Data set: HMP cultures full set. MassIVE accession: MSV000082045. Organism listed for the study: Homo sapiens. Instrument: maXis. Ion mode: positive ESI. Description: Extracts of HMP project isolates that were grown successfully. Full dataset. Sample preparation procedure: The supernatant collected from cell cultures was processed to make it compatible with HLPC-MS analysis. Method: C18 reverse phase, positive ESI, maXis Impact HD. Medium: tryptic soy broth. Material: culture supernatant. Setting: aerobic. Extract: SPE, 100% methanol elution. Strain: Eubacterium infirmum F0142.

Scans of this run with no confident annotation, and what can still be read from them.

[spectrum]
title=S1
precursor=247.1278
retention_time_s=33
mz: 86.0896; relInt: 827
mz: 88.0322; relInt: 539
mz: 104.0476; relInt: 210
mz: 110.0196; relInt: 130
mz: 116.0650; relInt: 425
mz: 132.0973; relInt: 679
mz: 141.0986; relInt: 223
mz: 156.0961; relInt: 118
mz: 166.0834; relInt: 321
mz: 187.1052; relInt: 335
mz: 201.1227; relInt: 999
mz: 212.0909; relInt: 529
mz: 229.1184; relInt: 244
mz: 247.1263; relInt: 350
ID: Ion formula probably C10H19N2O5+.

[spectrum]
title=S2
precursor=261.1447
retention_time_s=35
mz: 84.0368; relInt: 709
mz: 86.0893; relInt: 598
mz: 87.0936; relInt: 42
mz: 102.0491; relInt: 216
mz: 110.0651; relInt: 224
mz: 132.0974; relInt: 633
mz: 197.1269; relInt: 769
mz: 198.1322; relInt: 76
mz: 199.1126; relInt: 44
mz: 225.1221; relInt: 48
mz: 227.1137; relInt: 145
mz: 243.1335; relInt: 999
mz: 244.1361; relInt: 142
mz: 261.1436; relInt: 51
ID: [M+H]+ of C11H20N2O5; a weak lead is gamma-Glutamylleucine, CC(C)CC(NC(=O)CCC(N)C(=O)O)C(=O)O or something close to it. Some main peaks are unassigned, so the spectrum may be mixed.

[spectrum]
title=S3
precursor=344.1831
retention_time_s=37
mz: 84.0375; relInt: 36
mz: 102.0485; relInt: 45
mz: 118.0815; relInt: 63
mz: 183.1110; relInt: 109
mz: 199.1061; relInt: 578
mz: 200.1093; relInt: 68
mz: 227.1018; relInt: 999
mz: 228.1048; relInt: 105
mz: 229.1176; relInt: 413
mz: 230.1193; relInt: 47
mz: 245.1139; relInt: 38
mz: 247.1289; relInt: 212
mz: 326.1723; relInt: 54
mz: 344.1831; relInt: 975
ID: Ion formula probably C15H26N3O6+. This scan alone may not settle the call.
Annotated peaks: m/z 183.1110 C9H15N2O2+; m/z 199.1061 C9H15N2O3+; m/z 227.1018 C10H15N2O4+; m/z 229.1176 C10H17N2O4+; m/z 247.1289 C10H19N2O5+ (loss of C5H7NO); m/z 326.1723 C15H24N3O5+ (loss of H2O); m/z 344.1831 C15H26N3O6+ precursor
Possible structures for C15H25N3O6 [M+H]+ (probability): Val-Glu-Pro, CC(C)C(N)C(=O)NC(CCC(=O)O)C(=O)N1CCCC1C(=O)O (0.34); Glu-Val-Pro, CC(C)C(NC(=O)C(N)CCC(=O)O)C(=O)N1CCCC1C(=O)O (0.04); something else (0.62)

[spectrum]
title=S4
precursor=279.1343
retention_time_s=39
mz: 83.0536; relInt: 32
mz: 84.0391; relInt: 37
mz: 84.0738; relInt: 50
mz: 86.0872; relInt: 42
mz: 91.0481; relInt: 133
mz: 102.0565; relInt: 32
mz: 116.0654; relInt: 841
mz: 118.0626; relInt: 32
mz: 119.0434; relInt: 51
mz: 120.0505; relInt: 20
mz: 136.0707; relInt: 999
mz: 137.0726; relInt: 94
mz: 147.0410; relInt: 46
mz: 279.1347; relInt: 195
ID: Ion formula probably C14H19N2O4+. This scan alone may not settle the call. Some main peaks are unassigned, so the spectrum may be mixed.

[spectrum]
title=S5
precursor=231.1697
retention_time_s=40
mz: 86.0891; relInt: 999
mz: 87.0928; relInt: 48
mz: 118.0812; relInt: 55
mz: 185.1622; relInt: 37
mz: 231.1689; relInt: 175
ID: Composition C11H23N2O3+; not identified further. This scan alone may not settle the call. Some main peaks are unassigned, so the spectrum may be mixed.

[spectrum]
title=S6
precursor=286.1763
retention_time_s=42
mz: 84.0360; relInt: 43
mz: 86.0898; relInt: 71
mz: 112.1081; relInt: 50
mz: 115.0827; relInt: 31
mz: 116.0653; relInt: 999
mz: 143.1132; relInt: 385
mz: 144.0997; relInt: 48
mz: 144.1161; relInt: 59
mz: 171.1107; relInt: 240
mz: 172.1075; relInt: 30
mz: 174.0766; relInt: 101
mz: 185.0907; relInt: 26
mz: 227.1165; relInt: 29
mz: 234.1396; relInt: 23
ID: Ion formula probably C13H24N3O4+. Some main peaks are unassigned, so the spectrum may be mixed.

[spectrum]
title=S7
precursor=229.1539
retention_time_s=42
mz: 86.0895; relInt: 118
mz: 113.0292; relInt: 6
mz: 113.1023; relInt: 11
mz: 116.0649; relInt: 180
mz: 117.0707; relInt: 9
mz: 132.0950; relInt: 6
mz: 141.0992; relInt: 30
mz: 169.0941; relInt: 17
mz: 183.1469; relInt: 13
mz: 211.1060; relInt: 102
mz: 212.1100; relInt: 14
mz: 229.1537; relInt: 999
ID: Ion formula probably C11H21N2O3+. This scan alone may not settle the call.

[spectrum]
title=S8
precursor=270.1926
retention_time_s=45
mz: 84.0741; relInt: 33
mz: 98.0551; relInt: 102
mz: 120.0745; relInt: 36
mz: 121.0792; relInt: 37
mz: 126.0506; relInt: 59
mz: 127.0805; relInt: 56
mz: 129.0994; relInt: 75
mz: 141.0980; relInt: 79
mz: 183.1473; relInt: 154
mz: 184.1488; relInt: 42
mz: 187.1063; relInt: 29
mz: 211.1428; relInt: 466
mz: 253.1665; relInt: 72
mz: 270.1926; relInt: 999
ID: Ion formula probably C12H24N5O2+.
Annotated peaks: m/z 211.1428 C11H19N2O2+ (loss of CH5N3); m/z 253.1665 C12H21N4O2+ (loss of NH3); m/z 270.1926 C12H24N5O2+ precursor
Possible structures for C12H23N5O2 [M+H]+ (probability): cyclo(L-Leu-Arg), CC(C)CC1NC(=O)C(CCCNC(=N)N)NC1=O (0.15); something else (0.85)

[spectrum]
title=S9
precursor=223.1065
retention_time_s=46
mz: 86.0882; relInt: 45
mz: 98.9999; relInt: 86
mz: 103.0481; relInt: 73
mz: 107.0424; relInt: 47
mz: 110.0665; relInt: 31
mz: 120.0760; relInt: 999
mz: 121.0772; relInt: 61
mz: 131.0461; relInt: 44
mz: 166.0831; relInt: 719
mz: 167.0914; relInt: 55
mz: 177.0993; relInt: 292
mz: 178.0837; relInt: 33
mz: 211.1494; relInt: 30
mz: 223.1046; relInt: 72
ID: Composition C11H15N2O3+; not identified further. This scan alone may not settle the call. Some main peaks are unassigned, so the spectrum may be mixed.

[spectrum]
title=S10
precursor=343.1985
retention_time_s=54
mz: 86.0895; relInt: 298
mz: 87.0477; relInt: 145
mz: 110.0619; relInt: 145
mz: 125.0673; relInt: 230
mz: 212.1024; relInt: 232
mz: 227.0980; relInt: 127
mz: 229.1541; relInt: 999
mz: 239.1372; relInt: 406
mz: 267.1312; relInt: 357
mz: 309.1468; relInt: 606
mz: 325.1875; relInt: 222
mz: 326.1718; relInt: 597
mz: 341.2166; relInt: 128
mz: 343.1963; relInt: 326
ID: Ion formula probably C15H27N4O5+. This scan alone may not settle the call.
Annotated peaks: m/z 212.1024 C9H14N3O3+; m/z 229.1541 C11H21N2O3+; m/z 239.1372 C12H19N2O3+; m/z 267.1312 C13H19N2O4+ (loss of C2H8N2O); m/z 325.1875 C15H25N4O4+ (loss of H2O); m/z 326.1718 C15H24N3O5+ (loss of NH3); m/z 343.1963 C15H27N4O5+ precursor

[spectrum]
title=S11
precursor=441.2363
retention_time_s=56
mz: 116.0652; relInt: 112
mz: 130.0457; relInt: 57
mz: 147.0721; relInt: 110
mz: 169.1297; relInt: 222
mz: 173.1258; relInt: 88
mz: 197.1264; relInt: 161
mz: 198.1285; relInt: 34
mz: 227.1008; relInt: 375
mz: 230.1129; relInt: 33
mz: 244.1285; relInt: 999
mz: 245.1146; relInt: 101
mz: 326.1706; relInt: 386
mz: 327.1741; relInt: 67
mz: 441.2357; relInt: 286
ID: Ion C20H33N4O7+, likely [M+H]+ of C20H32N4O7; structure open. This scan alone may not settle the call.
Annotated peaks: m/z 197.1264 C10H17N2O2+; m/z 227.1008 C10H15N2O4+; m/z 244.1285 C10H18N3O4+; m/z 326.1706 C15H24N3O5+; m/z 441.2357 C20H33N4O7+ precursor

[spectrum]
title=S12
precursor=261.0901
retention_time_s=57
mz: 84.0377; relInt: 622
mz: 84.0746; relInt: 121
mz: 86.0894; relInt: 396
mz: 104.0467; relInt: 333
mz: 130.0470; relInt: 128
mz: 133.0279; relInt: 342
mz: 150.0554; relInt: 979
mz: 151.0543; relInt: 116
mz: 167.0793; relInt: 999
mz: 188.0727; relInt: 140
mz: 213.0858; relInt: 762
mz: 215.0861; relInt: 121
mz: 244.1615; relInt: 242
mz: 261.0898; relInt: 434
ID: Ion formula probably C10H17N2O4S+.

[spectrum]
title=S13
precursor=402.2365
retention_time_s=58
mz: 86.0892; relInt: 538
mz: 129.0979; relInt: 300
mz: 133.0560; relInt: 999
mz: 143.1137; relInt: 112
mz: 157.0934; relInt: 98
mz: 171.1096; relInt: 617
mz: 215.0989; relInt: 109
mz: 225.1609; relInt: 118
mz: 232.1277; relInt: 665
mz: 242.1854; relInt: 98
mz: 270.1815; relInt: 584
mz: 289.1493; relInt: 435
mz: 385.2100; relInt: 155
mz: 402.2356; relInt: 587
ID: Ion C17H32N5O6+, likely [M+H]+ of C17H31N5O6; structure open.

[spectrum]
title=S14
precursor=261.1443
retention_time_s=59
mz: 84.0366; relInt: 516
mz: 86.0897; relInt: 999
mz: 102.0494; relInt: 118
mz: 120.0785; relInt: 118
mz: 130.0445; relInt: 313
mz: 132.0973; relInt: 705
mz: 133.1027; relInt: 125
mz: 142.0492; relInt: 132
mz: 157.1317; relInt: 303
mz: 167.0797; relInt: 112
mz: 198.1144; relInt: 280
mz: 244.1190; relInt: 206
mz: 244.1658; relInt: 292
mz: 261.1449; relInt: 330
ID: Composition C11H21N2O5+; not identified further. This scan alone may not settle the call. Some main peaks are unassigned, so the spectrum may be mixed.

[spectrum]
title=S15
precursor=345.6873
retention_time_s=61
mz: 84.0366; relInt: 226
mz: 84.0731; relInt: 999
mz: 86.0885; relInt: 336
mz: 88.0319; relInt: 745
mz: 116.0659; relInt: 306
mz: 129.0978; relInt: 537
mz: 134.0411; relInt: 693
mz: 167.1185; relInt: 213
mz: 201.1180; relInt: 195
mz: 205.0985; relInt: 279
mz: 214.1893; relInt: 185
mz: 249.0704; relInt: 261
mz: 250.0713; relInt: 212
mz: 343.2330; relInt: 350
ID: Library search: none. No confident formula.
